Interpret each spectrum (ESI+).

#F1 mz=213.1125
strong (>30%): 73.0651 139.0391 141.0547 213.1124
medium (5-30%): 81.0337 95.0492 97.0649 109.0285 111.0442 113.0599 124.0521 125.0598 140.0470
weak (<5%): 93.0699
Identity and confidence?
Likely formula C11H16O4 ([M+H]+, ion C11H17O4+). Retention time: 7.0 min.
Peak assignments: 73.0651 C4H9O+; 81.0337 C5H5O+; 93.0699 C7H9+; 95.0492 C6H7O+; 97.0649 C6H9O+; 109.0285 C6H5O2+; 111.0442 C6H7O2+; 113.0599 C6H9O2+; 124.0521 C7H8O2+•; 125.0598 C7H9O2+ (loss of C4H8O2); 139.0391 C7H7O3+ (loss of C4H10O); 141.0547 C7H9O3+ (loss of C4H8O); 213.1124 C11H17O4+ (precursor)

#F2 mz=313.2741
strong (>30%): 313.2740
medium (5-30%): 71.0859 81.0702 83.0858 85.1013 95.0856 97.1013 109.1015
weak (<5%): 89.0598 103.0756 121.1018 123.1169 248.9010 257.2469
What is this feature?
Likely the lipid MG 16:0 (C19H38O4, [M+H-H2O]+). Retention time: 6.9 min.
Peak assignments: 71.0859 C5H11+; 81.0702 C6H9+; 83.0858 C6H11+; 85.1013 C6H13+; 95.0856 C7H11+; 97.1013 C7H13+; 103.0756 C5H11O2+; 109.1015 C8H13+; 123.1169 C9H15+; 257.2469 C16H33O2+ (loss of C3H4O); 313.2740 C19H37O3+ (precursor)

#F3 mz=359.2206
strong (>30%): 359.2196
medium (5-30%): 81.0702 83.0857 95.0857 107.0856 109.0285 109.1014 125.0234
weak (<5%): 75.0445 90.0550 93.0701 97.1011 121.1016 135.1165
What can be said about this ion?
A weak lead: FA 18:4;O2 ethyl ester, C20H32O4, [M+Na]+. Another ion of the same compound would help confirm this. Retention time: 6.9 min.
Peak assignments: 75.0445 C3H7O2+; 81.0702 C6H9+; 83.0857 C6H11+; 93.0701 C7H9+; 95.0857 C7H11+; 97.1011 C7H13+; 107.0856 C8H11+; 109.0285 C6H5O2+; 109.1014 C8H13+; 125.0234 C6H5O3+; 359.2196 C20H32NaO4+ (precursor)

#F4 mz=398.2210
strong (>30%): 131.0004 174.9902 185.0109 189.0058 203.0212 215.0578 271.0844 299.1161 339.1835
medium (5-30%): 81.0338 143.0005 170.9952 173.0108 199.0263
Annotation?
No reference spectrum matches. Tentative formulas, best first: C17H36NO7S+ (83% of fragment height). Small ions: 81.0338 C5H5O+. Retention time: 6.8 min.

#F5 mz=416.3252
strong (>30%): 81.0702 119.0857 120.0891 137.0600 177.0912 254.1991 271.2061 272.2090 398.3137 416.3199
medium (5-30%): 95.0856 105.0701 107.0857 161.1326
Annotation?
Likely formula C27H42O3 ([M+H]+, ion C27H43O3+). The selected precursor is its M+1 isotope peak. Retention time: 6.9 min.

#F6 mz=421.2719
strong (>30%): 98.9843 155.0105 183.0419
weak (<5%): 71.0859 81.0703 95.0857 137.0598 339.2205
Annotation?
Ion formula probably C21H42O6P+. Retention time: 6.9 min.
Peak assignments: 98.9843 H4O4P+; 155.0105 C3H8O5P+; 183.0419 C5H12O5P+

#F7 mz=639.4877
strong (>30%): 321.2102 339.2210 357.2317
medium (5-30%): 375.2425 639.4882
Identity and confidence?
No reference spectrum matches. Tentative formulas, best first: C36H68N2O5P+ (95% of fragment height). Retention time: 6.8 min.

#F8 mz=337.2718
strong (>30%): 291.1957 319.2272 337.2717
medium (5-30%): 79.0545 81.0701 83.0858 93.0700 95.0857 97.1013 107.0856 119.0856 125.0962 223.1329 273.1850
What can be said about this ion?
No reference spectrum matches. No formula scored well. Small ions: 125.0962 C8H13O+, 119.0856 C9H11+, 107.0856 C8H11+, 97.1013 C7H13+, 95.0857 C7H11+, 93.0700 C7H9+, 83.0858 C6H11+, 81.0701 C6H9+, 79.0545 C6H7+. Retention time: 6.9 min.

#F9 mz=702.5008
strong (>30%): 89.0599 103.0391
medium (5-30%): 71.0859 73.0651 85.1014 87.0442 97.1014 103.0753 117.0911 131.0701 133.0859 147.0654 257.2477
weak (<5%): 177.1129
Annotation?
Tentatively CCCCCCCCCCCCOCCOCCOCCOCCOCCOCCOCCOCCOCCOCCOCC(=O)O or a related isomer (C34H68O13, [M+NH4]+). Retention time: 7.0 min.
Chance of each structure for C34H68O13 [M+NH4]+: CCCCCCCCCCCCOCCOCCOCCOCCOCCOCCOCCOCCOCCOCCOCC(=O)O (37%); not listed (63%)
Peak assignments: 71.0859 C5H11+; 73.0651 C4H9O+; 85.1014 C6H13+; 87.0442 C4H7O2+; 89.0599 C4H9O2+; 97.1014 C7H13+; 103.0391 C4H7O3+; 103.0753 C5H11O2+; 117.0911 C6H13O2+; 131.0701 C6H11O3+; 147.0654 C6H11O4+; 177.1129 C8H17O4+; 257.2477 C16H33O2+

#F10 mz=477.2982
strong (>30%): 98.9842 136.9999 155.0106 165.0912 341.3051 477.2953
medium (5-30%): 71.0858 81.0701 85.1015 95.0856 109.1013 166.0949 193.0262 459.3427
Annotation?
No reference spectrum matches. Tentative formulas, best first: C24H46O7P+ (89% of fragment height). Small ions: 109.1013 C8H13+, 95.0856 C7H11+, 85.1015 C6H13+, 81.0701 C6H9+, 71.0858 C5H11+. Retention time: 6.8 min.

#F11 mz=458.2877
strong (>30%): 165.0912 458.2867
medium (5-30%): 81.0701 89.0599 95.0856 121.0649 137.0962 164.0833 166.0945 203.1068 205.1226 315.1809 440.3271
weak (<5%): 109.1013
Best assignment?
Likely formula C25H41NO5 ([M+Na]+, ion C25H41NNaO5+). Likely class: Benzene and substituted derivatives. Another ion of the same compound would help confirm this. Retention time: 6.8 min.
Peak assignments: 81.0701 C6H9+; 95.0856 C7H11+; 109.1013 C8H13+; 121.0649 C8H9O+; 137.0962 C9H13O+; 165.0912 C10H13O2+; 203.1068 C13H15O2+; 205.1226 C13H17O2+; 458.2867 C25H41NNaO5+ (precursor)

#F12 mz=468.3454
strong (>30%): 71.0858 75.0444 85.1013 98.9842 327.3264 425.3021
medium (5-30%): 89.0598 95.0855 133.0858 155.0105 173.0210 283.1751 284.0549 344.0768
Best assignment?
A weak lead: LPE O-18:0, C23H50NO6P, [M+H]+. Retention time: 6.9 min.
Peak assignments: 71.0858 C5H11+; 75.0444 C3H7O2+; 85.1013 C6H13+; 95.0855 C7H11+; 98.9842 H4O4P+; 155.0105 C3H8O5P+; 173.0210 C3H10O6P+; 327.3264 C21H43O2+; 425.3021 C21H46O6P+ (loss of C2H5N)

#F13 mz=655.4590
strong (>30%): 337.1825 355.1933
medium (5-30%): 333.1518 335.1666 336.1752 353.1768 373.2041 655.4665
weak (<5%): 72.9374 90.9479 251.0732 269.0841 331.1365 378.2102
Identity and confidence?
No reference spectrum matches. Tentative formulas, best first: C41H59N4O3+ (91% of fragment height). Retention time: 6.8 min.

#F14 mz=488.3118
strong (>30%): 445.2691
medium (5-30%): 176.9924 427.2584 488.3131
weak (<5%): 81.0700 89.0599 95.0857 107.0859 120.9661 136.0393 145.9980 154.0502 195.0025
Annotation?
A weak lead: LPE O-18:1, C23H48NO6P, [M+Na]+. Retention time: 7.0 min.
Peak assignments: 145.9980 C2H6NNaO3P+; 154.0502 C7H8NO3+; 176.9924 C3H7NaO5P+; 195.0025 C3H9NaO6P+; 427.2584 C21H41NaO5P+ (loss of C2H7NO); 445.2691 C21H43NaO6P+ (loss of C2H5N); 488.3131 C23H48NNaO6P+ (precursor)

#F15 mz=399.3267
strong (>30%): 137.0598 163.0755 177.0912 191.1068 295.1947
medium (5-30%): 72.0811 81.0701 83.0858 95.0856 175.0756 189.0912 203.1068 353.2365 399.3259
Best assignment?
Likely formula C27H42O2 ([M+H]+, ion C27H43O2+). Likely class: Prenol lipids. Retention time: 6.9 min.
Chance of each structure for C27H42O2 [M+H]+: CC(C)=CCCC(C)=CCCC(C)CCCC1(C)CCc2cc(O)cc(C)c2O1 (30%); not listed (70%)
Peak assignments: 81.0701 C6H9+; 83.0858 C6H11+; 95.0856 C7H11+; 137.0598 C8H9O2+; 163.0755 C10H11O2+; 175.0756 C11H11O2+; 177.0912 C11H13O2+; 189.0912 C12H13O2+; 191.1068 C12H15O2+; 203.1068 C13H15O2+; 399.3259 C27H43O2+ (precursor)

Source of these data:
Listed for the study as a whole: Homo sapiens, Solanum lycopersicum
Instrument: Q Exactive
Method: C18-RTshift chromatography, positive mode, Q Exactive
Extract: 70/30 methanol/water, SPE
Material: mixture of extracts
Group: mixture percent fecal 1_fecal 2_tomato_serum: 20_40_20_20
Study: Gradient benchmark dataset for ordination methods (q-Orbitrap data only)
Tags: non-targeted LC-MS/MS, metabolomics, Benchmarking dataset, Gradient benchmarking dataset
